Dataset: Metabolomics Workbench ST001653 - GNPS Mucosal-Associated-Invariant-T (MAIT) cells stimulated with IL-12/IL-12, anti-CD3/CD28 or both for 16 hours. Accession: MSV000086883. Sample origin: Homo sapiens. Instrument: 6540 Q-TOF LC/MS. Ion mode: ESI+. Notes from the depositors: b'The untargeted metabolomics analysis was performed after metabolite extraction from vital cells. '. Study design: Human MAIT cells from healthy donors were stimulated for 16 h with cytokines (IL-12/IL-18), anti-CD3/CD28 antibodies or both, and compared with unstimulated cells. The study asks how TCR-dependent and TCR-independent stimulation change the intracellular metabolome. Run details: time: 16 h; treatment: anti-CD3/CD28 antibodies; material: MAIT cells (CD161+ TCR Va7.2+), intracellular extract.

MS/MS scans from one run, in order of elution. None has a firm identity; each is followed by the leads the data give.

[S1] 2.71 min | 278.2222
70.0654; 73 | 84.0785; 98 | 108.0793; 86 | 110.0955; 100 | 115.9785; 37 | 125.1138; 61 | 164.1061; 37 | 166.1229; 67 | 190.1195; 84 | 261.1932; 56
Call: Best ion formula, uncertain: C16H28N3O+.

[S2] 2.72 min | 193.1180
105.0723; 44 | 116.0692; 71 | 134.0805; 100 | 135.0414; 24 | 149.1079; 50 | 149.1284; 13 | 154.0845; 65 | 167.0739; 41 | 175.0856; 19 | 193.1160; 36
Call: Mass differences fit CO2 to 149.1284. Low-mass fragments fit 134.0805 C5H12NO3+. Formula: undetermined. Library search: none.

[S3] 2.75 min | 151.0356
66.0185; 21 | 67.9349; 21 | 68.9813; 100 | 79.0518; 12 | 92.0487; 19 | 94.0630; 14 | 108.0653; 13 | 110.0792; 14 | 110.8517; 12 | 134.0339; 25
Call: Formula: undetermined. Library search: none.

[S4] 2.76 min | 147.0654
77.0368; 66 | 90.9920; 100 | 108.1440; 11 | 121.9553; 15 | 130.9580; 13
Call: C6H11O4+; most likely C6H10O4 as [M+H]+. No structure assigned. Much of the strong signal is not assigned to this ion.

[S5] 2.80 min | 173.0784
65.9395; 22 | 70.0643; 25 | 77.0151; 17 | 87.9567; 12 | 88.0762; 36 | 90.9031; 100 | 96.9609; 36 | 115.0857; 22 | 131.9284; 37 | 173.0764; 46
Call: Reads as inorganic or metal-containing ion. A better scan would help confirm this. (p = 0.78)

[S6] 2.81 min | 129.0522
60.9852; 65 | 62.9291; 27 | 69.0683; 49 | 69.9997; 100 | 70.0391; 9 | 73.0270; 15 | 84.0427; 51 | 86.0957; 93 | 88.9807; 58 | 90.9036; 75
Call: Reads as inorganic or metal-containing ion. A better scan would help confirm this. (p = 0.74)

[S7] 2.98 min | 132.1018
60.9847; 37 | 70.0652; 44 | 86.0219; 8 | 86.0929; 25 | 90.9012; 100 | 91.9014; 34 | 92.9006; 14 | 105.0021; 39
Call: C6H14NO2+; most likely C6H13NO2 as [M+H]+. No structure assigned. Much of the strong signal is not assigned to this ion.

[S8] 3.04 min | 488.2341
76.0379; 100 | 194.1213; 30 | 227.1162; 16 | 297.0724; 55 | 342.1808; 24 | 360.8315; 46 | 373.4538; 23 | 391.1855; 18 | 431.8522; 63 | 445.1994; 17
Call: Best ion formula, uncertain: C20H34N5O9+. A better scan would help confirm this. (p = 0.58).
Assigned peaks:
  m/z 297.0724 C12H13N2O7+
  m/z 342.1808 C19H24N3O3+
  m/z 391.1855 C18H25N5O5+•

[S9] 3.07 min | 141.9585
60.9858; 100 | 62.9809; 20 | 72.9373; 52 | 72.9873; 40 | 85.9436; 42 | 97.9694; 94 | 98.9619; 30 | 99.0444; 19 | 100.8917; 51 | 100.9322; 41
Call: Reads as inorganic or metal-containing ion. (p = 0.80)

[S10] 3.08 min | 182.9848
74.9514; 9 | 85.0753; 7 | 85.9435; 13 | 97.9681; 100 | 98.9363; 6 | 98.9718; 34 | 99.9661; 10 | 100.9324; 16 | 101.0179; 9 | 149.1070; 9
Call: Reads as inorganic or metal-containing ion. (p = 0.65)

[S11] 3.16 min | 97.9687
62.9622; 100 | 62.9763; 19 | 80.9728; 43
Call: Reads as inorganic or metal-containing ion. A better scan would help confirm this. (p = 0.78)

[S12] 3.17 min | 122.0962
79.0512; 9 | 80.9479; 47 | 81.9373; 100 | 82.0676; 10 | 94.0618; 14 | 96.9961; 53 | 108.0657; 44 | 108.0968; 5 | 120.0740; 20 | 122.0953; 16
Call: Best ion formula, uncertain: C8H12N+. Much of the strong signal is not assigned to this ion.

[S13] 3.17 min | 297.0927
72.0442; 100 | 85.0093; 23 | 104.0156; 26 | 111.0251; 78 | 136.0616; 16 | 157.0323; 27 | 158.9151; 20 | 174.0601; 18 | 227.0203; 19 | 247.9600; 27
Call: Low-mass fragments fit 72.0442 C3H6NO+. Formula: undetermined. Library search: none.

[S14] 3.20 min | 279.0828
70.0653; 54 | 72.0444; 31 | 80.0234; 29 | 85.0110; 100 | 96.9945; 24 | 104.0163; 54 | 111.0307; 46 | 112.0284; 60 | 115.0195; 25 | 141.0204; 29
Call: Best ion formula, uncertain: C10H19N2O3S2+. (p = 0.60).
Assigned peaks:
  m/z 70.0653 C4H8N+
  m/z 72.0444 C3H6NO+
  m/z 85.0110 C4H5S+
  m/z 96.9945 CH5O3S+
  m/z 104.0163 C3H6NOS+
  m/z 111.0307 C5H5NO2+•

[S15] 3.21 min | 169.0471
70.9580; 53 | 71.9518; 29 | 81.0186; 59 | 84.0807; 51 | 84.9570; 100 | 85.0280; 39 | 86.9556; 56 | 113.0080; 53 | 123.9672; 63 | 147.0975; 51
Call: Low-mass fragments fit 85.0280 C4H5O2+. Formula: undetermined. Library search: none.

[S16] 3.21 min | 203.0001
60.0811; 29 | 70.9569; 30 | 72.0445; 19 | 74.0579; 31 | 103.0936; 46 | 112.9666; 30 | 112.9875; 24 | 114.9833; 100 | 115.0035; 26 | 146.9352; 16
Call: Mass differences fit C5H8O4 to 70.9569. Formula: undetermined. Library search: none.

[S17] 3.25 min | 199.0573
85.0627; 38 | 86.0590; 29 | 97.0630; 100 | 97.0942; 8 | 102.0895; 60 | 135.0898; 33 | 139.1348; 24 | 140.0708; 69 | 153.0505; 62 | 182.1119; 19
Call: Mass differences fit CH2O2 to 153.0505. Formula: undetermined. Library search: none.

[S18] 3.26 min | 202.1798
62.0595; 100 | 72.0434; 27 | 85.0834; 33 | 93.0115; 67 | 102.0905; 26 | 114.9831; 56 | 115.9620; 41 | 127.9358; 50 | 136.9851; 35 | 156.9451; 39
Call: Best ion formula, uncertain: C11H24NO2+. Much of the strong signal is not assigned to this ion.

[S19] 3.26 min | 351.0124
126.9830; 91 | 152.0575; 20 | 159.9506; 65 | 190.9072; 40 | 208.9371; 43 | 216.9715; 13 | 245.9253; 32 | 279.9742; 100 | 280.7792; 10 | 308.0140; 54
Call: Reads as inorganic or metal-containing ion. (p = 0.65)

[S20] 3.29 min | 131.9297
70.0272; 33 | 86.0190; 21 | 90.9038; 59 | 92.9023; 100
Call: Reads as inorganic or metal-containing ion. (p = 0.80)

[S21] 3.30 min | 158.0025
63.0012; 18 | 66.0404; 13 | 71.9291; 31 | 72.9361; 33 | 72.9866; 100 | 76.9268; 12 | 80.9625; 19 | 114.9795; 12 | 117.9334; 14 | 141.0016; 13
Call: Reads as inorganic or metal-containing ion. (p = 0.65)

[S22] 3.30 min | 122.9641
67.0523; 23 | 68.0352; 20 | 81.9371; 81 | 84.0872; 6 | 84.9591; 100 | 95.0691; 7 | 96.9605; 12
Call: Reads as inorganic or metal-containing ion. (p = 0.80)

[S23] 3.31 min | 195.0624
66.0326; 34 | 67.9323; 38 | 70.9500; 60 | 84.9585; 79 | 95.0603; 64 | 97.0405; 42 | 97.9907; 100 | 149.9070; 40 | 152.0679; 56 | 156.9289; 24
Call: Formula: undetermined. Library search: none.

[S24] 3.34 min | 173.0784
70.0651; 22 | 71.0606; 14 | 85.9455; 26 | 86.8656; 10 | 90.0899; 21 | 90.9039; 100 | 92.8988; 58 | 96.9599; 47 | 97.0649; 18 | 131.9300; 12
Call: Reads as inorganic or metal-containing ion. (p = 0.80)

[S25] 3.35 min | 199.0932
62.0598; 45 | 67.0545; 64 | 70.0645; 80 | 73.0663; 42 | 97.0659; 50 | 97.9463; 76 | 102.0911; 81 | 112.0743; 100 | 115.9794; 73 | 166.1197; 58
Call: Low-mass fragments fit 70.0645 C4H8N+, 62.0598 C2H8NO+. Commonly read as 70.0645 (proline immonium), though other structures fit. Formula: undetermined. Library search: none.

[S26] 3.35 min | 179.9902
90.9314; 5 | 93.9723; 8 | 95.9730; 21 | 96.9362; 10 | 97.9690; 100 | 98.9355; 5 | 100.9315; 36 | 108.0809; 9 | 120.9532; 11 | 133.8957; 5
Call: Reads as inorganic or metal-containing ion. (p = 0.80)

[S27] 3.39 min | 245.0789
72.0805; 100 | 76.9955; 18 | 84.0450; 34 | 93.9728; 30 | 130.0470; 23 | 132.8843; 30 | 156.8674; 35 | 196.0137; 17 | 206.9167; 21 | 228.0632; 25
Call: Low-mass fragments fit 84.0450 C4H6NO+, 72.0805 C4H10N+. Commonly read as 84.0450 (glutamate or glutamine fragment), though other structures fit. Formula: undetermined. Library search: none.

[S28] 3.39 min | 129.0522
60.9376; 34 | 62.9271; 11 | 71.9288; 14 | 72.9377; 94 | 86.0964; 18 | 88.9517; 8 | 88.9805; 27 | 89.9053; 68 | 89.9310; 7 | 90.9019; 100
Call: Reads as inorganic or metal-containing ion. A better scan would help confirm this. (p = 0.78)

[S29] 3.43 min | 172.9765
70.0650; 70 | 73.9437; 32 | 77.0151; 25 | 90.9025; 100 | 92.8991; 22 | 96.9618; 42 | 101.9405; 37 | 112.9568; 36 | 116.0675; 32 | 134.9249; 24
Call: Reads as inorganic or metal-containing ion. (p = 0.65)

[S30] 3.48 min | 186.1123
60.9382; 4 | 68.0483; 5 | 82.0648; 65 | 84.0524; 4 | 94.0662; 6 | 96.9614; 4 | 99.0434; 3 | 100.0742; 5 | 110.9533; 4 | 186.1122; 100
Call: C9H16NO3+; most likely C9H15NO3 as [M+H]+. No structure assigned. (p = 0.83).
Assigned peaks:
  m/z 68.0483 C4H6N+
  m/z 82.0648 C5H8N+
  m/z 99.0434 C5H7O2+ loss of C4H9NO
  m/z 186.1122 C9H16NO3+ precursor
Ranked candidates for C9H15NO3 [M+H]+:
  0.26 4-cyclopropyloxy-1-methylpyrrolidine-2-carboxylic acid, CN1CC(OC2CC2)CC1C(=O)O
  0.09 COC(=O)C1CC2NC1CCC2O
  0.07 Ecgonine, CN1C2CCC1C(C(=O)O)C(O)C2
  0.58 something else
